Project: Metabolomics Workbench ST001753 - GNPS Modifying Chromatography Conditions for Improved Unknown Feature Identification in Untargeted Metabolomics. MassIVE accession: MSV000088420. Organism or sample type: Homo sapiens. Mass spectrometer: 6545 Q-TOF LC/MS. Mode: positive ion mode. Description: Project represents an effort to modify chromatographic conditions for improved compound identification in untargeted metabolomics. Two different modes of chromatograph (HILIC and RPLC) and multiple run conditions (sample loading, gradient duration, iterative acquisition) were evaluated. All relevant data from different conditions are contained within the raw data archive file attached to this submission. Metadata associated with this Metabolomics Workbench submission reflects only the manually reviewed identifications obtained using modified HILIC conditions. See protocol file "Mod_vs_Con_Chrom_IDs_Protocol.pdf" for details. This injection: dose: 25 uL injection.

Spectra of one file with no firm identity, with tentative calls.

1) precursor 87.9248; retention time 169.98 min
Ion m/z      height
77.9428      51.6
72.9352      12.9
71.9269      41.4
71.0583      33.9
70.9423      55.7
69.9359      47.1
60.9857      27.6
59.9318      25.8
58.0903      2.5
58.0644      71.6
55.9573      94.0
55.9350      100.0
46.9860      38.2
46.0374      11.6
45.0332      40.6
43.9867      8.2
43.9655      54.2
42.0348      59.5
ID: Likely inorganic or metal-containing ion.

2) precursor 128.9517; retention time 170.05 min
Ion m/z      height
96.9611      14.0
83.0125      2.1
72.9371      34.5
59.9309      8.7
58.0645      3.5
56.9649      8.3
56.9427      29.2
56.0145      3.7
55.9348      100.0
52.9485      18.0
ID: Likely inorganic or metal-containing ion.

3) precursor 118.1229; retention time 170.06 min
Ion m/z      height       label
118.1232     4.5          precursor
100.1135     13.9
89.9383      6.3
76.9335      2.3
74.0977      5.5
73.9383      4.3
72.9372      50.7
72.0812      21.1         C4H10N+ (loss of C2H6O)
71.9296      21.7
68.9434      2.6
67.9350      6.7
60.9857      2.0
59.0734      92.5
58.0655      100.0        C3H8N+ (loss of C3H8O)
46.0653      3.6
45.0344      18.9         C2H5O+ (loss of C4H11N)
44.0500      30.1         C2H6N+ (loss of C4H10O)
ID: [M+H]+ of C6H15NO, probably N,N-Diethylethanolamine, CCN(CC)CCO.
Possible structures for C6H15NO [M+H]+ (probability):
N,N-Diethylethanolamine, CCN(CC)CCO, p=0.84
not listed, p=0.16

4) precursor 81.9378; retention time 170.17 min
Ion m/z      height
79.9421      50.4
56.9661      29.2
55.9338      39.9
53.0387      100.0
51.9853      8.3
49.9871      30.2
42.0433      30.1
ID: Likely inorganic or metal-containing ion. This scan alone may not settle the call.

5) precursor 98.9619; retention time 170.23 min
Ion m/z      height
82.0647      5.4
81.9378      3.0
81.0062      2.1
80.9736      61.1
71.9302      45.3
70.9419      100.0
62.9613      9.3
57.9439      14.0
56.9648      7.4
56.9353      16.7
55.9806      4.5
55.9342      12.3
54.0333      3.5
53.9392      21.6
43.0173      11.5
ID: Likely inorganic or metal-containing ion.

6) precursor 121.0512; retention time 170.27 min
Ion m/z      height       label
121.0512     100.0        precursor
94.0402      69.3         C4H4N3+ (loss of HCN)
79.9419      5.0
67.0297      24.6         C3H3N2+ (loss of C2H2N2)
60.9868      8.0
52.0185      8.1          C3H2N+ (loss of C2H3N3)
43.0295      3.2
ID: [M+H]+ of C5H4N4, probably Purine, c1ncc2nc[nH]c2n1. Class: Diazines.
Possible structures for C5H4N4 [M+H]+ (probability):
Purine, c1ncc2nc[nH]c2n1, p=0.80
4-aminopyrimidine-5-carbonitrile, N#Cc1cncnc1N, p=0.04
1H-pyrrolo[2,3-d]imidazol-5-imine, N=C1C=c2[nH]cnc2=N1, p=0.03
not listed, p=0.13

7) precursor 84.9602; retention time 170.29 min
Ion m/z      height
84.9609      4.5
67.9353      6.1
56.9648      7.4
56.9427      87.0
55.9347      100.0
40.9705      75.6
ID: Likely inorganic or metal-containing ion.

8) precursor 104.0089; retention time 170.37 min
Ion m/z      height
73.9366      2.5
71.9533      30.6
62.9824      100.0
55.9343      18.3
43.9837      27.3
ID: Likely inorganic or metal-containing ion.

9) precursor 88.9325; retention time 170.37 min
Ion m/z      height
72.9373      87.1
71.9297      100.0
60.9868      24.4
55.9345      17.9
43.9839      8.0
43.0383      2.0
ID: Likely inorganic or metal-containing ion.

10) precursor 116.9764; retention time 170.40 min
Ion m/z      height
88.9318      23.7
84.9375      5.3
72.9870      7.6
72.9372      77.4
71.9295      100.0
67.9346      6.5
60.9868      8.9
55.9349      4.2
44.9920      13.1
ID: Likely inorganic or metal-containing ion.

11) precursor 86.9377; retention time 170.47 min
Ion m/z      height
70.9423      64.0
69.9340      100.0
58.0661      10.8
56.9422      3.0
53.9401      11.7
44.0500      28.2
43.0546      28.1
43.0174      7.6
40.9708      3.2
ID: No annotation.

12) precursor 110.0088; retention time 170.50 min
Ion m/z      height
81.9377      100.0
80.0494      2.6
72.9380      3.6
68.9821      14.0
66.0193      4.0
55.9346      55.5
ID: Likely inorganic or metal-containing ion.

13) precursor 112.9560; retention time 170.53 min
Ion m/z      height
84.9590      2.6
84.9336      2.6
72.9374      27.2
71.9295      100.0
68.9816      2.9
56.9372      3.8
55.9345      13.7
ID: Likely inorganic or metal-containing ion.

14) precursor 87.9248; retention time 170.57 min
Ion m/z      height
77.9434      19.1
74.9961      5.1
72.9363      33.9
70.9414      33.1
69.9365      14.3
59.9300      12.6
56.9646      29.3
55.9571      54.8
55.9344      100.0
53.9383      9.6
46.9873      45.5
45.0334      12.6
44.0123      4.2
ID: Likely inorganic or metal-containing ion.

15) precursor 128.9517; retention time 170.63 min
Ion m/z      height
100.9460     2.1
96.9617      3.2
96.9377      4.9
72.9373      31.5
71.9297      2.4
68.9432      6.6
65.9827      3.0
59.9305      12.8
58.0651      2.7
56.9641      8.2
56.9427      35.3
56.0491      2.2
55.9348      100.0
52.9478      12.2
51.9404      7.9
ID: Likely inorganic or metal-containing ion.

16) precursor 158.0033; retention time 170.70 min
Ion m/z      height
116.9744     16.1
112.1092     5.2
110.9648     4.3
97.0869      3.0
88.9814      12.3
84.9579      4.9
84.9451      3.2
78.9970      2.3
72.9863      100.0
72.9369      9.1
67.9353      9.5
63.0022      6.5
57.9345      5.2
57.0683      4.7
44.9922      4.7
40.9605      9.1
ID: Likely inorganic or metal-containing ion.

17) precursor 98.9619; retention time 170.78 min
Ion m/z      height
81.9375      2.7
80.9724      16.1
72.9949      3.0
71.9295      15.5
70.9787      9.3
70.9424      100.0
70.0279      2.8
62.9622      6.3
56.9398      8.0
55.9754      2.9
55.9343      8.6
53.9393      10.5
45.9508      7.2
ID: Likely inorganic or metal-containing ion.

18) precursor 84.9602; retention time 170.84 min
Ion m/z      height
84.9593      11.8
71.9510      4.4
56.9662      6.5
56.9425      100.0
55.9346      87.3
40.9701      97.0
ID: Likely inorganic or metal-containing ion.

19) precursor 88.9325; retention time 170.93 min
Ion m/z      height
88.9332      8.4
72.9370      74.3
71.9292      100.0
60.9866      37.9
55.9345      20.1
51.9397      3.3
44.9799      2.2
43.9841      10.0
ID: Likely inorganic or metal-containing ion.

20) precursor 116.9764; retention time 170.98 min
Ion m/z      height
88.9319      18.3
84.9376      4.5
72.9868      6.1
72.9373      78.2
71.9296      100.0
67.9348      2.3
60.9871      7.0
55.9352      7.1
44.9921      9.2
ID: Likely inorganic or metal-containing ion.

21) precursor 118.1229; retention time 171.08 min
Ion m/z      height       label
118.1211     4.4
100.1120     3.4
74.0964      7.0          C4H12N+ (loss of C2H4O)
72.9368      22.7
72.0807      18.6         C4H10N+ (loss of C2H6O)
71.9297      11.0
70.0657      2.2
67.9351      2.8
59.0733      100.0
58.0656      63.7         C3H8N+ (loss of C3H8O)
55.9344      6.3
46.0665      4.8
45.0340      5.7          C2H5O+ (loss of C4H11N)
44.9922      2.5
44.0498      24.2         C2H6N+ (loss of C4H10O)
ID: [M+H]+ of C6H15NO, probably N,N-Diethylethanolamine, CCN(CC)CCO.
Possible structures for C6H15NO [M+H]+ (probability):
N,N-Diethylethanolamine, CCN(CC)CCO, p=0.83
not listed, p=0.17

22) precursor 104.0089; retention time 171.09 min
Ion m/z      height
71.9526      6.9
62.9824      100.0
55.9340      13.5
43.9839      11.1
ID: Likely inorganic or metal-containing ion.

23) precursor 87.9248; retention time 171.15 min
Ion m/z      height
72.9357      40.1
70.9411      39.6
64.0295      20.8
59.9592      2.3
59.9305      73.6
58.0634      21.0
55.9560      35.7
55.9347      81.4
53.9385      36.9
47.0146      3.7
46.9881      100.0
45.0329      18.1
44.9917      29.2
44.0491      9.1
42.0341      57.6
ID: Likely inorganic or metal-containing ion.

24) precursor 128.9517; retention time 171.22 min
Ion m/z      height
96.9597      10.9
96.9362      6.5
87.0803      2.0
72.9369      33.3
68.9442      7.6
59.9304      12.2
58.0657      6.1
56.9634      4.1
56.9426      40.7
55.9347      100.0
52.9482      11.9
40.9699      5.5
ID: Likely inorganic or metal-containing ion.

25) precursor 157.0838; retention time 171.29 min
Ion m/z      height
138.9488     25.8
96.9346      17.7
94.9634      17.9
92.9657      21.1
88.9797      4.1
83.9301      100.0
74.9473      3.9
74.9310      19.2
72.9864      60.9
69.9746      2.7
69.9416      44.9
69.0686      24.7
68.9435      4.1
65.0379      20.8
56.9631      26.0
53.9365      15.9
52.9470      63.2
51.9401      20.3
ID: Likely inorganic or metal-containing ion.
